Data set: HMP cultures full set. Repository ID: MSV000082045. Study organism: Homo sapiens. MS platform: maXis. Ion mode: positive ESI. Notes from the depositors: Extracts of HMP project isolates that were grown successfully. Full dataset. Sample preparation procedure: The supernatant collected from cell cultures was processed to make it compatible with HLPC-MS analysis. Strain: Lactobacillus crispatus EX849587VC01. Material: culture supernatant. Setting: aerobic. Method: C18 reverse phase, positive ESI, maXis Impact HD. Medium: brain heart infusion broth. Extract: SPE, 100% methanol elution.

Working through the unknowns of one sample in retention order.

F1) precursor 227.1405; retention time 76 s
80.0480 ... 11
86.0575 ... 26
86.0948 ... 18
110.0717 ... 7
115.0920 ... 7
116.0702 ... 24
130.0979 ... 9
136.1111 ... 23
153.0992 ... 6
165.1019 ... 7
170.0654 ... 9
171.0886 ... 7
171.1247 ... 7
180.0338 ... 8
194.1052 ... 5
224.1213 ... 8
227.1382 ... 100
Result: Tentative composition C11H19N2O3+. This scan alone may not settle the call.

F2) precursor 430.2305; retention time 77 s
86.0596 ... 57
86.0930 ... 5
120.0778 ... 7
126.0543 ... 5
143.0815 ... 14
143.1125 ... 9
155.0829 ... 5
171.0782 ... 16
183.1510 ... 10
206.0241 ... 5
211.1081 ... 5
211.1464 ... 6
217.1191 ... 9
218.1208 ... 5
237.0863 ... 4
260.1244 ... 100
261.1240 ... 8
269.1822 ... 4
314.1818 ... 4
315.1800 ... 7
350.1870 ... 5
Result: C18H32N5O7+; most likely C18H31N5O7 as [M+H]+. No structure assigned. Class: Carboxylic acids and derivatives. This scan alone may not settle the call.
Assigned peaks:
- 86.0596 = C4H8NO+
- 120.0778 = C3H10N3O2+
- 143.0815 = C6H11N2O2+
- 155.0829 = C7H11N2O2+
- 171.0782 = C7H11N2O3+
- 183.1510 = C10H19N2O+
- 211.1081 = C10H15N2O3+
- 211.1464 = C11H19N2O2+
- 217.1191 = C9H17N2O4+
- 260.1244 = C10H18N3O5+
- 269.1822 = C9H25N4O5+
- 314.1818 = C13H24N5O4+
Chance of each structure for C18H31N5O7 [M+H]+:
- CC(C)CC(NC(=O)CN)C(=O)N1CC(O)CC1C(=O)NCC(=O)NC(C)C(=O)O (in silico) (0.08)
- CCC(C)C(NC(=O)CN)C(=O)N1CC(O)CC1C(=O)NCC(=O)NC(C)C(=O)O (in silico) (0.03)
- something else (0.89)

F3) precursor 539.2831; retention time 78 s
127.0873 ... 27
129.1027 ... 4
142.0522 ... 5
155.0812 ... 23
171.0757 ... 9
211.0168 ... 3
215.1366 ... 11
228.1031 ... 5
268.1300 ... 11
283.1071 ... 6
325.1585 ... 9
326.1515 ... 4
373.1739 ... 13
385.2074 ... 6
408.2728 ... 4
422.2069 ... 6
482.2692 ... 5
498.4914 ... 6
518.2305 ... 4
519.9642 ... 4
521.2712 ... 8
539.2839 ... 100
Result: C24H39N6O8+; most likely C24H38N6O8 as [M+H]+. No structure assigned. Class: Polypeptides. This scan alone may not settle the call.
Assigned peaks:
- 127.0873 = C6H11N2O+
- 129.1027 = C6H13N2O+
- 142.0522 = C9H6N2+•
- 155.0812 = C7H11N2O2+
- 228.1031 = C14H14NO2+
- 268.1300 = C12H18N3O4+
- 326.1515 = C20H22O4+•
- 373.1739 = C15H25N4O7+
- 422.2069 = C19H28N5O6+
- 521.2712 = C24H37N6O7+
- 539.2839 = C24H39N6O8+ (precursor)
Chance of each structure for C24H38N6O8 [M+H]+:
- CC(C)C(NC(=O)C1CCCN1C(=O)CNC(=O)C1CC(O)CN1C(=O)C1CCCN1C(=O)CN)C(=O)O (in silico) (0.18)
- something else (0.82)

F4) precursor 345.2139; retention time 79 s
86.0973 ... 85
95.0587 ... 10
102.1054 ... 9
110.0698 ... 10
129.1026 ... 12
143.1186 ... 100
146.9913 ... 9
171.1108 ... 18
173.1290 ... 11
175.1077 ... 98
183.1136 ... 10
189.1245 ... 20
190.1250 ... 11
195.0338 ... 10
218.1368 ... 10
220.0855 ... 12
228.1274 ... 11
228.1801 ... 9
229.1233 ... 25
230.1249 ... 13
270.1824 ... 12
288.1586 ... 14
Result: Tentative composition C15H29N4O5+. This scan alone may not settle the call.
Assigned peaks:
- 86.0973 = C5H12N+
- 129.1026 = C6H13N2O+
- 143.1186 = C7H15N2O+
- 173.1290 = C8H17N2O2+
- 175.1077 = C7H15N2O3+
- 183.1136 = C9H15N2O2+
- 189.1245 = C8H17N2O3+
- 228.1274 = C14H16N2O+•
- 229.1233 = C13H15N3O+•
- 270.1824 = C13H24N3O3+

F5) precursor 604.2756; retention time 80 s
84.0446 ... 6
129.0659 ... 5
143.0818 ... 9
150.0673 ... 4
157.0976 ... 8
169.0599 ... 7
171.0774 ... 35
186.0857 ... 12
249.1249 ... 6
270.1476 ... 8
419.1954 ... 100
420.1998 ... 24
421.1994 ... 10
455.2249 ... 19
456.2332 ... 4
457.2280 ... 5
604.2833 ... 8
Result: C24H42N7O9S+; most likely C24H41N7O9S as [M+H]+. No structure assigned.
Assigned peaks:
- 84.0446 = C4H6NO+
- 129.0659 = C5H9N2O2+
- 143.0818 = C6H11N2O2+
- 150.0673 = C7H8N3O+
- 157.0976 = C7H13N2O2+
- 171.0774 = C7H11N2O3+
- 249.1249 = C13H17N2O3+
- 456.2332 = C21H34N3O8+
- 604.2833 = C24H42N7O9S+ (precursor)
Chance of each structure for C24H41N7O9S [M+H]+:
- CSCCC(NC(=O)C(NC(=O)CNC(=O)C1CC(O)CN1C(=O)C(CCC(N)=O)NC(=O)CN)C(C)C)C(=O)O (in silico) (0.19)
- something else (0.81)

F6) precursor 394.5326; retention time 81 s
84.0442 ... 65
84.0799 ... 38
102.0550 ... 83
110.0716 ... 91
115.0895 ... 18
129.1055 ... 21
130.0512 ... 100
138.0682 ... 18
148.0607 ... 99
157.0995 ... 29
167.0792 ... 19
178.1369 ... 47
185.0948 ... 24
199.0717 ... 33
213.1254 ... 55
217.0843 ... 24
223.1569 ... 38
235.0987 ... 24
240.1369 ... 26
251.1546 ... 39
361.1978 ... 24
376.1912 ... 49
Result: Low-mass fragments fit 102.0550 C4H8NO2+, 84.0799 C5H10N+, 84.0442 C4H6NO+. Commonly read as 84.0799 (lysine or pipecolate immonium), 84.0442 (glutamate or glutamine fragment), though other structures fit.

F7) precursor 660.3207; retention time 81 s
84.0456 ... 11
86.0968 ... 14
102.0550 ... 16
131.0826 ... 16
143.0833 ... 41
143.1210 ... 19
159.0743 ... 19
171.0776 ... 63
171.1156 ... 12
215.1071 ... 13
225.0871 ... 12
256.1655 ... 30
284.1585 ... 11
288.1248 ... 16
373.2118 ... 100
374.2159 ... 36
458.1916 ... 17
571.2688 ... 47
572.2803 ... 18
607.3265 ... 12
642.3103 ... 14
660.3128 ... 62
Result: Precursor loses H2O to 642.3103. Low-mass fragments fit 102.0550 C4H8NO2+, 86.0968 C5H12N+, 84.0456 C4H6NO+.

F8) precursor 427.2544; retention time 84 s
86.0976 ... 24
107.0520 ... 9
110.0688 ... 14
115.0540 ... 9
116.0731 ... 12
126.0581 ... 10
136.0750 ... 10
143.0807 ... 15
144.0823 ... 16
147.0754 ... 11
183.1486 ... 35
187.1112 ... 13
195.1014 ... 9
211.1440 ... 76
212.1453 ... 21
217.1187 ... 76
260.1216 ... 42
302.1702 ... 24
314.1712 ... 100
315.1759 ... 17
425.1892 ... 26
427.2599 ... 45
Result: Tentative composition C20H35N4O6+.
Assigned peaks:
- 86.0976 = C5H12N+
- 115.0540 = C9H7+
- 144.0823 = C10H10N+
- 183.1486 = C10H19N2O+
- 195.1014 = C11H15O3+
- 211.1440 = C11H19N2O2+
- 217.1187 = C9H17N2O4+
- 302.1702 = C13H24N3O5+
- 314.1712 = C14H24N3O5+
- 427.2599 = C20H35N4O6+ (precursor)

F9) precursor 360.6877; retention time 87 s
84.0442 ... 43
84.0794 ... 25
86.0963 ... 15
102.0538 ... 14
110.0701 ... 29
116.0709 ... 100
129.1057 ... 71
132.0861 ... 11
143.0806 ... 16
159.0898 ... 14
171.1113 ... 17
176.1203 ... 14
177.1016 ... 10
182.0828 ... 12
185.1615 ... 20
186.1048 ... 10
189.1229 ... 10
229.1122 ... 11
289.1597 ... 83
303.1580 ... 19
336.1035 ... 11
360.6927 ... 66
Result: Low-mass fragments fit 116.0709 C5H10NO2+, 86.0963 C5H12N+. Commonly read as 86.0963 (leucine or isoleucine immonium), though other structures fit.

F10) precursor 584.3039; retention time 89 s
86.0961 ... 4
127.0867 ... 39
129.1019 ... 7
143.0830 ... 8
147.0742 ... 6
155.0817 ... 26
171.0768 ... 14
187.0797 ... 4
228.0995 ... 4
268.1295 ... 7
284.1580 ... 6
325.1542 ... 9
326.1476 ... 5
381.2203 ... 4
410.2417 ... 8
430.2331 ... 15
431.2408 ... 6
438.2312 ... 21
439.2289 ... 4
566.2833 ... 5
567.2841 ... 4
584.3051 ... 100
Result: C25H42N7O9+; most likely C25H41N7O9 as [M+H]+. No structure assigned. This scan alone may not settle the call.
Assigned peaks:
- 86.0961 = C5H12N+
- 127.0867 = C6H11N2O+
- 129.1019 = C6H13N2O+
- 143.0830 = C6H11N2O2+
- 155.0817 = C7H11N2O2+
- 171.0768 = C7H11N2O3+
- 284.1580 = C8H22N5O6+
- 438.2312 = C15H32N7O8+
- 584.3051 = C25H42N7O9+ (precursor)

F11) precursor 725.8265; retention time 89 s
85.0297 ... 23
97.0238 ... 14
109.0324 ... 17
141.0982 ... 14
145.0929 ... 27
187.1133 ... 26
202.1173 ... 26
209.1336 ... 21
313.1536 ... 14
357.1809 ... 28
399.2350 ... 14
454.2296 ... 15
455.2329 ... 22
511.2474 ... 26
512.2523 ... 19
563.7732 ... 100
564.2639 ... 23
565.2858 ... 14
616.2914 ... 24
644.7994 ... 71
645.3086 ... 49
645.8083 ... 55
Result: Precursor loses C6H10O5 to 563.7732. Low-mass fragments fit 85.0297 C4H5O2+.

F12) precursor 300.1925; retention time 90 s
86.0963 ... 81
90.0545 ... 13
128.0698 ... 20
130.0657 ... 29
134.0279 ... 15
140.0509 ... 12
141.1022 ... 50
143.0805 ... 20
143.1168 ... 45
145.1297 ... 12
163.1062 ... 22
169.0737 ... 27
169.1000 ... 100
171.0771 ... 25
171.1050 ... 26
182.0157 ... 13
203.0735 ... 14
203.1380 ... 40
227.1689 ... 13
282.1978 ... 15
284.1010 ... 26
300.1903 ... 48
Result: Tentative composition C14H26N3O4+. This scan alone may not settle the call.

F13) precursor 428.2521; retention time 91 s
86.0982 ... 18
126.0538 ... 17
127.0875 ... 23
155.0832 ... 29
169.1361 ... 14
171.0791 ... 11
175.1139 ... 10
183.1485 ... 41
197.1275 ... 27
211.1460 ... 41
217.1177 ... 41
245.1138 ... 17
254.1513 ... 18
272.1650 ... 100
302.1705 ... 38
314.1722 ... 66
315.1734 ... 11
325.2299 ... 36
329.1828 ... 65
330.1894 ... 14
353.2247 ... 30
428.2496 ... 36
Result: Tentatively CC(C)C(N)C(=O)N1CCCC1C(=O)NCC(=O)NC(C(=O)NCC(=O)O)C(C)C or a related isomer (C19H33N5O6, [M+H]+). Class: Polypeptides. This scan alone may not settle the call.
Assigned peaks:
- 126.0538 = C4H6N4O+•
- 127.0875 = C6H11N2O+
- 155.0832 = C7H11N2O2+
- 171.0791 = C10H9N3+•
- 197.1275 = C8H15N5O+•
- 211.1460 = C11H19N2O2+
- 245.1138 = C10H17N2O5+
- 254.1513 = C12H20N3O3+
- 272.1650 = C17H22NO2+
- 302.1705 = C13H24N3O5+
- 314.1722 = C14H24N3O5+
- 329.1828 = C14H25N4O5+
- 330.1894 = C14H26N4O5+•
- 428.2496 = C19H34N5O6+ (precursor)
Chance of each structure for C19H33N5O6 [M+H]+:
- CC(C)C(N)C(=O)N1CCCC1C(=O)NCC(=O)NC(C(=O)NCC(=O)O)C(C)C (0.68)
- something else (0.32)

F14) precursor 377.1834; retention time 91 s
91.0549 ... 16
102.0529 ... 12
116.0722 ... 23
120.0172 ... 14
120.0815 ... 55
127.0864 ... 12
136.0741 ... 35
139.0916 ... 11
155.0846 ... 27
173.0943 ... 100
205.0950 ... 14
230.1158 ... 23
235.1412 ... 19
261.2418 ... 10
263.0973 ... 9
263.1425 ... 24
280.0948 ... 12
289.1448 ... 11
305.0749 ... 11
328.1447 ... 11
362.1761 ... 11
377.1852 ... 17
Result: Tentative composition C18H25N4O5+.
Assigned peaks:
- 91.0549 = C7H7+
- 116.0722 = C5H10NO2+
- 120.0815 = C8H10N+
- 127.0864 = C6H11N2O+
- 173.0943 = C10H11N3+•
- 235.1412 = C8H19N4O4+
- 263.1425 = C17H17N3+•
- 280.0948 = C12H14N3O5+
- 377.1852 = C18H25N4O5+ (precursor)
Chance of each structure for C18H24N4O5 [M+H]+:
- NC(Cc1ccccc1)C(=O)NCC(=O)N1CCCC1C(=O)NCC(=O)O (0.31)
- something else (0.69)

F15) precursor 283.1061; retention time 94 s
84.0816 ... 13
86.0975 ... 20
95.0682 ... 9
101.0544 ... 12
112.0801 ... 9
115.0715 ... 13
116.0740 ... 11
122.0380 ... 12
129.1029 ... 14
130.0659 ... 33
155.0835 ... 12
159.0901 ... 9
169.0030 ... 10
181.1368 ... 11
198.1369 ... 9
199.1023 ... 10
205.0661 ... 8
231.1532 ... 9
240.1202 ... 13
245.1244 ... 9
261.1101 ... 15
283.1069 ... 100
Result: Ion formula C14H16N2NaO3+; adduct and structure open. Another ion of the same compound would help confirm this.

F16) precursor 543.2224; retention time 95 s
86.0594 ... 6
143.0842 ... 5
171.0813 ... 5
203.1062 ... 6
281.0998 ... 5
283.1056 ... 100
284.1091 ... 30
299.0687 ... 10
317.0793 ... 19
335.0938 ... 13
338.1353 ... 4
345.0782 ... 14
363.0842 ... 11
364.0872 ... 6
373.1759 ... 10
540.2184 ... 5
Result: Ion formula C28H32N4NaO6+; adduct and structure open. This scan alone may not settle the call.
Assigned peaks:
- 86.0594 = C4H8NO+
- 171.0813 = C12H11O+
- 345.0782 = C21H13O5+
- 363.0842 = C19H16NaO6+

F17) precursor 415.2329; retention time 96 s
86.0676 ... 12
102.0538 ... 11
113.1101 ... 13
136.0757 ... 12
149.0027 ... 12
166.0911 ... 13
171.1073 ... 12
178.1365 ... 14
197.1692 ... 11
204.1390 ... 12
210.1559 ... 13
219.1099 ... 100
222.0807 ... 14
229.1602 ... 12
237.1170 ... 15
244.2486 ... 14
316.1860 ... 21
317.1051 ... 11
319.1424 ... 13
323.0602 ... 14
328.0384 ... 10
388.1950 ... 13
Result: Tentative composition C20H32N4NaO4+. Another ion of the same compound would help confirm this.
Assigned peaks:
- 136.0757 = C8H10NO+
- 178.1365 = C12H18O+•
- 204.1390 = C13H18NO+
- 222.0807 = C14H10N2O+•
- 229.1602 = C16H21O+
- 316.1860 = C15H25N4NaO2+•

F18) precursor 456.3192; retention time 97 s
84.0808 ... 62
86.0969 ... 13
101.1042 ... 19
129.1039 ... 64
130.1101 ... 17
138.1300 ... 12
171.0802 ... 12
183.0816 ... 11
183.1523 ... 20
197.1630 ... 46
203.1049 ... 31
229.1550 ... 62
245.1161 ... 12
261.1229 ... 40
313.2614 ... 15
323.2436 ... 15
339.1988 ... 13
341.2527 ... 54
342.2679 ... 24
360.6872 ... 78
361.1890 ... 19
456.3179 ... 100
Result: C22H42N5O5+; most likely C22H41N5O5 as [M+H]+. No structure assigned. This scan alone may not settle the call.
Assigned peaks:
- 84.0808 = C5H10N+
- 86.0969 = C5H12N+
- 129.1039 = C6H13N2O+
- 171.0802 = C12H11O+
- 183.0816 = C13H11O+
- 203.1049 = C8H15N2O4+
- 229.1550 = C11H21N2O3+
- 313.2614 = C16H33N4O2+
- 323.2436 = C17H31N4O2+
- 342.2679 = C20H32N5+
- 456.3179 = C22H42N5O5+ (precursor)

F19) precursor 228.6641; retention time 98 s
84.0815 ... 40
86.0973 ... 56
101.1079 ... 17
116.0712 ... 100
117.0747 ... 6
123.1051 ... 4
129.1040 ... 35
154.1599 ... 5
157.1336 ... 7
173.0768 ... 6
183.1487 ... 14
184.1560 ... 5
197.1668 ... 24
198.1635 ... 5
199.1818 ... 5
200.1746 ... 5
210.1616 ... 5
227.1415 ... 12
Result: Unknown.

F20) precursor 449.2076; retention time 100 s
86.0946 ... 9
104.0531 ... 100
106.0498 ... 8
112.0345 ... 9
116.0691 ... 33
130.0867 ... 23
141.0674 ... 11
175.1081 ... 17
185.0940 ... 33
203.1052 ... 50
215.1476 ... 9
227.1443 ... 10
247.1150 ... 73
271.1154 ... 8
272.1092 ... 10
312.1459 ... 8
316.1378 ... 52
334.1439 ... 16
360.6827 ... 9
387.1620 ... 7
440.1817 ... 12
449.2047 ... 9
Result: [M+H]+ of C18H32N4O7S; probably CSCCC(NC(=O)C(NC(=O)C(N)C(C)O)C(C)O)C(=O)N1CCCC1C(=O)O or a near isomer. Class: Carboxylic acids and derivatives.
Assigned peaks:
- 104.0531 = C4H10NS+
- 106.0498 = C3H8NO3+
- 130.0867 = C6H12NO2+
- 141.0674 = C6H9N2O2+
- 175.1081 = C7H15N2O3+
- 185.0940 = C8H13N2O3+
- 203.1052 = C11H13N3O+•
- 215.1476 = C12H23OS+
- 227.1443 = C16H19O+
- 247.1150 = C15H19OS+
- 312.1459 = C15H22NO6+
- 334.1439 = C13H24N3O5S+
- 387.1620 = C17H27N2O6S+
- 449.2047 = C18H33N4O7S+ (precursor)
Chance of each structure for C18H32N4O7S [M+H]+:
- CSCCC(NC(=O)C(NC(=O)C(N)C(C)O)C(C)O)C(=O)N1CCCC1C(=O)O (0.75)
- something else (0.25)

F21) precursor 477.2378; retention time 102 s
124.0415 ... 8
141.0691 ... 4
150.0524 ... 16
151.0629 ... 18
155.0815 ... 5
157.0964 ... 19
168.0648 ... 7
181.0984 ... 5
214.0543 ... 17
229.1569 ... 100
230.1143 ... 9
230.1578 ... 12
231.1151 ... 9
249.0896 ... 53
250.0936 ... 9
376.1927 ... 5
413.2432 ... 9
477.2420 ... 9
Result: C20H37N4O7S+; most likely C20H36N4O7S as [M+H]+. No structure assigned.
Assigned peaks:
- 150.0524 = C3H8N3O4+
- 151.0629 = C6H7N4O+
- 155.0815 = C7H11N2O2+
- 181.0984 = C9H13N2O2+
- 214.0543 = C9H12NO3S+
- 229.1569 = C11H21N2O3+
- 230.1143 = C9H16N3O4+
- 231.1151 = C13H15N2O2+
- 376.1927 = C16H30N3O5S+
- 477.2420 = C20H37N4O7S+ (precursor)
Chance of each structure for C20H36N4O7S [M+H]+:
- CCC(C)C(NC(=O)C1CCCN1C(=O)C(CCS(C)=O)NC(=O)C(N)C(C)O)C(=O)O (in silico) (0.08)
- CC(C)CC(NC(=O)C1CCCN1C(=O)C(CCS(C)=O)NC(=O)C(N)C(C)O)C(=O)O (in silico) (0.03)
- something else (0.89)

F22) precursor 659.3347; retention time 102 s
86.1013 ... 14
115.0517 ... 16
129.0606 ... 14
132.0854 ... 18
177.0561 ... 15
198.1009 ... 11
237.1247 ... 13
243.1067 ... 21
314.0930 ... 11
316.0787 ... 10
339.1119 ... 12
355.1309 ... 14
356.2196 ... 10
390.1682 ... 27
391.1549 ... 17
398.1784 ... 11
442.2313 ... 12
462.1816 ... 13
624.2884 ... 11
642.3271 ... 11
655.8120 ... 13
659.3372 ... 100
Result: C27H47N8O11+; most likely C27H46N8O11 as [M+H]+. No structure assigned. This scan alone may not settle the call.
Assigned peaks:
- 115.0517 = C4H7N2O2+
- 177.0561 = C10H9O3+
- 198.1009 = C9H14N2O3+•
- 237.1247 = C12H17N2O3+
- 390.1682 = C19H24N3O6+
- 462.1816 = C17H28N5O10+
- 659.3372 = C27H47N8O11+ (precursor)
